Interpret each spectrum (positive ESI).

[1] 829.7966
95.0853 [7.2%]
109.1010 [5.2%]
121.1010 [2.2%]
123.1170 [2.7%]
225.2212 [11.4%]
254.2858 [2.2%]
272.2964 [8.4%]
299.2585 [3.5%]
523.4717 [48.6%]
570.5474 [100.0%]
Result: Fragments with one fitting formula: 109.1010 C8H13+, 95.0853 C7H11+. No formula scored well. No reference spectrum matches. Retention time: 27.7 min.

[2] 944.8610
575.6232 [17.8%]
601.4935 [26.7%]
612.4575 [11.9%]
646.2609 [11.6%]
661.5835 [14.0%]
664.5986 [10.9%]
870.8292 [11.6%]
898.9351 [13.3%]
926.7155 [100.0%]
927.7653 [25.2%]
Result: Tentative composition C60H114NO6+. Retention time: 27.7 min.

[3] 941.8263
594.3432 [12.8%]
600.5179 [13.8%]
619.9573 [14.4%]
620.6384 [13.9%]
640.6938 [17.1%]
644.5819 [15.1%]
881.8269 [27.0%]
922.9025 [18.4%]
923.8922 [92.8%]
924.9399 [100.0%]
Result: Tentative composition C59H109N2O6+. Another ion of the same compound would help confirm this. Retention time: 27.7 min.

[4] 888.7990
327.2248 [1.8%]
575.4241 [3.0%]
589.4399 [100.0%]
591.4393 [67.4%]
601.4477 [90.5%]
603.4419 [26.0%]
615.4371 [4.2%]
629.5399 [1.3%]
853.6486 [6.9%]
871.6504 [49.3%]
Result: Ion formula C56H106NO6+; adduct and structure open. A better scan would help confirm this. Some main peaks are unassigned, so the spectrum may be mixed. Retention time: 27.8 min.

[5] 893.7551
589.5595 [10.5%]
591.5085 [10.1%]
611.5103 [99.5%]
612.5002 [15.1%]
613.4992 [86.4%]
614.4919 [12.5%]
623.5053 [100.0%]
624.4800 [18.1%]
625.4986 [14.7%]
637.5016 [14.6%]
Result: Tentative composition C56H102NaO6+. A better scan would help confirm this. Retention time: 27.9 min.

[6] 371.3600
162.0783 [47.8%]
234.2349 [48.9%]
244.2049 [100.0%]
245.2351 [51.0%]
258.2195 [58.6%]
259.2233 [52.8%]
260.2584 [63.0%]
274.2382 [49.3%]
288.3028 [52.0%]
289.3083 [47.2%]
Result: No formula scored well. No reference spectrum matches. Retention time: 28.0 min.

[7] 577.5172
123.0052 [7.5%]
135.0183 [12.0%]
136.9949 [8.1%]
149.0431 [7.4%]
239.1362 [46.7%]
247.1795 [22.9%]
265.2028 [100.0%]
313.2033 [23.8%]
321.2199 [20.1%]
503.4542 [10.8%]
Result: Ion formula C37H69O4+; adduct and structure open. A better scan would help confirm this. Some main peaks are unassigned, so the spectrum may be mixed. Retention time: 28.1 min.

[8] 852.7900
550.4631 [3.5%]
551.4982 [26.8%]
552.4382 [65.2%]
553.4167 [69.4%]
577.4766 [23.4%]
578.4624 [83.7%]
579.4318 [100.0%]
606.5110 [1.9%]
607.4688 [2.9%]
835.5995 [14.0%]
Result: Tentative composition C53H104NO6+. What was isolated is the M+2 isotope of that ion. Retention time: 28.1 min.

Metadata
Species: Homo sapiens
MS platform: LTQ Velos ETD
Sample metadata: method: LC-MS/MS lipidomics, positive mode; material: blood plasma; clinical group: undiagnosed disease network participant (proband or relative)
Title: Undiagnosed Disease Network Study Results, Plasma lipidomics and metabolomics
